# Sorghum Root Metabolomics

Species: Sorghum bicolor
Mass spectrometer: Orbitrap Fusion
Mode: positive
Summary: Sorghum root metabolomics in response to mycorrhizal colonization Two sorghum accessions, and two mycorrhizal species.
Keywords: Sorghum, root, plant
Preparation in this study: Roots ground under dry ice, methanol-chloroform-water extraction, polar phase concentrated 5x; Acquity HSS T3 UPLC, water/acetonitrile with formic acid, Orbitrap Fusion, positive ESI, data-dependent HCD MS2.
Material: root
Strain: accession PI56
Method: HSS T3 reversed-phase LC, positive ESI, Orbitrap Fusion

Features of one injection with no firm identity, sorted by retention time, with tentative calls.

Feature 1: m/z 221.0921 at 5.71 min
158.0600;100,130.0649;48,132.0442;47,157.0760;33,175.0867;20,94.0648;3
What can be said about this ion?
[M+H]+ of C11H12N2O3; best candidate, uncertain: Oxindolylalanine, NC(CC1C(=O)Nc2ccccc21)C(=O)O.
Chance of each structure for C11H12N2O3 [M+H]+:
  Oxindolylalanine, NC(CC1C(=O)Nc2ccccc21)C(=O)O: 0.57
  O=C(O)C1CC2c3ccccc3NOC2N1: 0.06
  O=C(O)C1CC2(O)c3ccccc3NC2N1: 0.05
  other: 0.32
Fragment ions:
  175.0867 C10H11N2O+
  158.0600 C10H8NO+
  157.0760 C10H9N2+
  132.0442 C8H6NO+
  130.0649 C9H8N+

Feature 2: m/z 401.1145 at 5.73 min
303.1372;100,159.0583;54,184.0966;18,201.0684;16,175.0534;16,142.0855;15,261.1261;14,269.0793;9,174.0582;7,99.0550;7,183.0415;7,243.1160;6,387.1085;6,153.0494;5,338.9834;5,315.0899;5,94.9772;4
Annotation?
[M+H]+ of C13H25N2O8PS; best candidate, uncertain: S-acetylphosphopantotheine, CC(=O)SCCNC(=O)CCNC(=O)C(O)C(C)(C)COP(=O)(O)O. Likely class: Carboxylic acids and derivatives.
Chance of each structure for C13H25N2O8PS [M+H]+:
  S-acetylphosphopantotheine, CC(=O)SCCNC(=O)CCNC(=O)C(O)C(C)(C)COP(=O)(O)O: 0.68
  other: 0.32
Fragment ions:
  303.1372 C13H23N2O4S+
  261.1261 C11H21N2O3S+
  201.0684 C8H13N2O2S+
  184.0966 C9H14NO3+
  183.0415 C5H12O5P+
  175.0534 C6H11N2O2S+
  174.0582 C7H12NO2S+
  159.0583 C6H11N2OS+
  142.0855 C7H12NO2+
  99.0550 C4H7N2O+

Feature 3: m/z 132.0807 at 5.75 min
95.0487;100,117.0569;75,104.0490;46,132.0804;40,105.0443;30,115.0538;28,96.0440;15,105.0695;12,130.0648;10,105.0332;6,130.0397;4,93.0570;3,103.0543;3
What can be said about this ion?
Ion formula C9H10N+; adduct and structure open. Possibly formed in the source.
Fragment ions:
  132.0804 C9H10N+ precursor
  117.0569 C8H7N+•
  115.0538 C9H7+
  105.0695 C8H9+
  104.0490 C7H6N+

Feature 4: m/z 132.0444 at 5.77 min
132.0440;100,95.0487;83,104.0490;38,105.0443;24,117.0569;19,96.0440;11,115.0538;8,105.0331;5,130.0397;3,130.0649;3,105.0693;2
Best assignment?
Tentative composition C8H6NO+. Possibly formed in the source.

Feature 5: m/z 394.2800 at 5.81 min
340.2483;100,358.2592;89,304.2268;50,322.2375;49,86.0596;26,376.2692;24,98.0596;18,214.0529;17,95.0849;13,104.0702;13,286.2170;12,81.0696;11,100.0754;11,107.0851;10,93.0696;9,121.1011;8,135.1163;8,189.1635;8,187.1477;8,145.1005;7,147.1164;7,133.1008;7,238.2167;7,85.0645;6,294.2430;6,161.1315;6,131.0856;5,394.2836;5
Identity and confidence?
Ion C19H40NO7+, likely [M+H]+ of C19H39NO7; structure open.

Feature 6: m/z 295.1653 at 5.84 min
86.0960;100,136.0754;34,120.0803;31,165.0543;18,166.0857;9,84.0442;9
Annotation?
Tentatively H-Leu-Tyr-OH, CC(C)CC(N)C(=O)NC(Cc1ccc(O)cc1)C(=O)O or a related isomer (C15H22N2O4, [M+H]+).
Chance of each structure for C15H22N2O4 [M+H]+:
  H-Leu-Tyr-OH, CC(C)CC(N)C(=O)NC(Cc1ccc(O)cc1)C(=O)O: 0.54
  Ile-Tyr, CCC(C)C(N)C(=O)NC(Cc1ccc(O)cc1)C(=O)O: 0.09
  other: 0.37
Fragment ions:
  166.0857 C9H12NO2+
  165.0543 C9H9O3+
  136.0754 C8H10NO+
  120.0803 C8H10N+
  86.0960 C5H12N+
  84.0442 C4H6NO+

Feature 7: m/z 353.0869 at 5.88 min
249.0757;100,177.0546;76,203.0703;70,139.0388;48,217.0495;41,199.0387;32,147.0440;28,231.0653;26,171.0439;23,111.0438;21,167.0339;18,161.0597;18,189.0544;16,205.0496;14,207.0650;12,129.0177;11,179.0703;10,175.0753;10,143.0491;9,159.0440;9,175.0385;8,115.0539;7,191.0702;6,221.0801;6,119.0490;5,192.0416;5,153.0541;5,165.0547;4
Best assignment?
Ion C16H17O9+, likely [M+H]+ of C16H16O9; structure open.
Fragment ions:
  249.0757 C13H13O5+
  231.0653 C13H11O4+
  221.0801 C12H13O4+
  217.0495 C12H9O4+
  207.0650 C11H11O4+
  205.0496 C11H9O4+
  203.0703 C12H11O3+
  199.0387 C12H7O3+
  191.0702 C11H11O3+
  189.0544 C11H9O3+
  179.0703 C10H11O3+
  177.0546 C10H9O3+
  175.0753 C11H11O2+
  175.0385 C10H7O3+
  171.0439 C11H7O2+
  167.0339 C8H7O4+
  165.0547 C9H9O3+
  161.0597 C10H9O2+
  159.0440 C10H7O2+
  153.0541 C8H9O3+
  147.0440 C9H7O2+
  143.0491 C10H7O+
  139.0388 C7H7O3+
  129.0177 C5H5O4+
  119.0490 C8H7O+
  115.0539 C9H7+
  111.0438 C6H7O2+

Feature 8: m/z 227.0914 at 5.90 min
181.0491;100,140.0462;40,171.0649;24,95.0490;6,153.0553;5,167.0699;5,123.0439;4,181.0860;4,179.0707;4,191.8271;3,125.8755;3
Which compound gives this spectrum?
Tentatively COc1cc(C(=O)CCO)cc(OC)c1O or a related isomer (C11H14O5, [M+H]+).
Chance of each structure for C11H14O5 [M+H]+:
  COc1cc(C(=O)CCO)cc(OC)c1O: 0.31
  3-hydroxy-1-(3-hydroxy-4,5-dimethoxyphenyl)propan-1-one, COc1cc(C(=O)CCO)cc(O)c1OC: 0.04
  other: 0.65
Fragment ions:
  181.0860 C10H13O3+
  181.0491 C9H9O4+
  171.0649 C8H11O4+
  167.0699 C9H11O3+
  140.0462 C7H8O3+•
  123.0439 C7H7O2+
  95.0490 C6H7O+

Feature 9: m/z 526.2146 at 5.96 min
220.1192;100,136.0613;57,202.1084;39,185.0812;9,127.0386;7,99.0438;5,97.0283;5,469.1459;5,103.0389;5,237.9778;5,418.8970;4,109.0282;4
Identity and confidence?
Ion C22H32N5O10+, likely [M+H]+ of C22H31N5O10; structure open.
Fragment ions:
  220.1192 C10H14N5O+
  202.1084 C10H12N5+
  136.0613 C5H6N5+
  127.0386 C6H7O3+
  109.0282 C6H5O2+
  103.0389 C4H7O3+
  99.0438 C5H7O2+
  97.0283 C5H5O2+

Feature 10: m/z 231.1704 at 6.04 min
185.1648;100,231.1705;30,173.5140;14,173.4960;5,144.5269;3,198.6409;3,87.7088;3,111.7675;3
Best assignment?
Ion C11H23N2O3+, likely [M+H]+ of C11H22N2O3; structure open. A better scan would help confirm this.
Fragment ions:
  231.1705 C11H23N2O3+ precursor
  185.1648 C10H21N2O+

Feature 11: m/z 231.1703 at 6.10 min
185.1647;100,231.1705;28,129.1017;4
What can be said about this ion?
Ion C11H23N2O3+, likely [M+H]+ of C11H22N2O3; structure open.
Fragment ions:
  231.1705 C11H23N2O3+ precursor
  185.1647 C10H21N2O+

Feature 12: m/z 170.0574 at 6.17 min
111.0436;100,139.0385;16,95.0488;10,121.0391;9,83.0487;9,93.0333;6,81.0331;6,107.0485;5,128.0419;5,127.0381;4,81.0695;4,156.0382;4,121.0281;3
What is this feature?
Small ions: 139.0385 C7H7O3+, 111.0436 C6H7O2+, 107.0485 C7H7O+, 95.0488 C6H7O+, 93.0333 C6H5O+, 81.0331 C5H5O+. Candidate ion formulas, none certain: C4H13NO4P+ (score 0.08, explains 59%). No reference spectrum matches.

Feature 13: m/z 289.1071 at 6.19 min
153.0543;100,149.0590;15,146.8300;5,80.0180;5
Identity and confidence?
Tentatively Loureirin D, COc1cc(O)cc(O)c1CCC(=O)c1ccc(O)cc1 or a related isomer (C16H16O5, [M+H]+).
Chance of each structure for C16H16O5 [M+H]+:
  Loureirin D, COc1cc(O)cc(O)c1CCC(=O)c1ccc(O)cc1: 0.25
  COc1cc(O)c(O)cc1CCC(=O)c1ccc(O)cc1: 0.06
  COc1cc(O)c(CCC(=O)c2ccc(O)cc2)c(O)c1: 0.04
  other: 0.65
Fragment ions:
  153.0543 C8H9O3+
  149.0590 C9H9O2+

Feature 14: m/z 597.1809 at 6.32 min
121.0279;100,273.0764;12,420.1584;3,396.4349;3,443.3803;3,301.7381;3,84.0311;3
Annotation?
Tentative composition C27H33O15+. A better scan would help confirm this.
Fragment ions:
  121.0279 C7H5O2+

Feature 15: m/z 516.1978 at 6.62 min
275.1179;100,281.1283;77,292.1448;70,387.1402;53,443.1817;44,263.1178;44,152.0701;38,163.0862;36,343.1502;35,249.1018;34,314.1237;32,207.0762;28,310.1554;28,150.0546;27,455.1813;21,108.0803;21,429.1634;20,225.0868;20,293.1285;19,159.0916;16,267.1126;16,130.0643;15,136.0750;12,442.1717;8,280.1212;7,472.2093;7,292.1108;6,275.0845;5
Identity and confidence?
Ion C25H30N3O9+, likely [M+H]+ of C25H29N3O9; structure open.
Chance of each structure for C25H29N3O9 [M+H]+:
  Cc1ncc(COC2OC(CO)C(O)C(O)C2O)c(C2NC(C(=O)O)Cc3c2[nH]c2ccccc32)c1O (in silico): 0.21
  other: 0.79
Fragment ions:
  429.1634 C22H25N2O7+
  387.1402 C19H21N3O6+•
  310.1554 C20H22O3+•
  292.1448 C20H20O2+•
  292.1108 C22H14N+
  281.1283 C17H17N2O2+
  275.1179 C18H15N2O+
  267.1126 C16H15N2O2+
  263.1178 C17H15N2O+
  249.1018 C16H13N2O+
  225.0868 C10H13N2O4+
  207.0762 C10H11N2O3+
  163.0862 C9H11N2O+
  159.0916 C10H11N2+
  152.0701 C8H10NO2+
  150.0546 C8H8NO2+
  136.0750 C8H10NO+
  130.0643 C9H8N+
  108.0803 C7H10N+

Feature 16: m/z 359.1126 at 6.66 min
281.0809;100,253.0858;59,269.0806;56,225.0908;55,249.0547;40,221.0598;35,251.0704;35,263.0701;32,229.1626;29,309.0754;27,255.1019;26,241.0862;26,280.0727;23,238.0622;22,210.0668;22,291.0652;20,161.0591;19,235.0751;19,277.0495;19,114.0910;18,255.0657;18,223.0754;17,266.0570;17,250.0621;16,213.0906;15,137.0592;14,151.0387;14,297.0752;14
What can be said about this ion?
Ion C19H19O7+, likely [M+H]+ of C19H18O7; structure open.
Fragment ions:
  309.0754 C18H13O5+
  297.0752 C17H13O5+
  280.0727 C17H12O4+•
  277.0495 C17H9O4+
  269.0806 C16H13O4+
  266.0570 C16H10O4+•
  263.0701 C17H11O3+
  253.0858 C16H13O3+
  250.0621 C16H10O3+•
  249.0547 C16H9O3+
  238.0622 C15H10O3+•
  235.0751 C16H11O2+
  225.0908 C15H13O2+
  223.0754 C15H11O2+
  221.0598 C15H9O2+
  213.0906 C14H13O2+
  210.0668 C14H10O2+•
  161.0591 C10H9O2+
  151.0387 C8H7O3+
  137.0592 C8H9O2+

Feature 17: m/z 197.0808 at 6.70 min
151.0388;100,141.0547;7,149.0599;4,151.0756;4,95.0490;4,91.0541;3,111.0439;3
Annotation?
[M+H]+ of C10H12O4; best candidate, uncertain: beta-Hydroxypropiovanillone, COc1cc(C(=O)CCO)ccc1O.
Chance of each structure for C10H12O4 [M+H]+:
  beta-Hydroxypropiovanillone, COc1cc(C(=O)CCO)ccc1O: 0.55
  3-hydroxy-1-(3-hydroxy-4-methoxyphenyl)propan-1-one, COc1ccc(C(=O)CCO)cc1O: 0.03
  other: 0.42
Fragment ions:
  151.0388 C8H7O3+
  141.0547 C7H9O3+

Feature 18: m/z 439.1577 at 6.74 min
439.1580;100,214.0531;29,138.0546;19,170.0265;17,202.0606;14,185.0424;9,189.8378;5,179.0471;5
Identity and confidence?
Tentative composition C19H28NaO10+. A better scan would help confirm this.

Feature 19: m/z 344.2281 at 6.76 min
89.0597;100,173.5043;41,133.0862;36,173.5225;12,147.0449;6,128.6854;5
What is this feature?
Best structure, with high confidence: heptaethylene glycol, OCCOCCOCCOCCOCCOCCOCCO (C14H30O8, [M+NH4]+).
Chance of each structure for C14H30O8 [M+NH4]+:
  heptaethylene glycol, OCCOCCOCCOCCOCCOCCOCCO: 0.90
  other: 0.10
Fragment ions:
  133.0862 C6H13O3+ (*CCOCCOCCO)
  89.0597 C4H9O2+ (*CCOCCO)
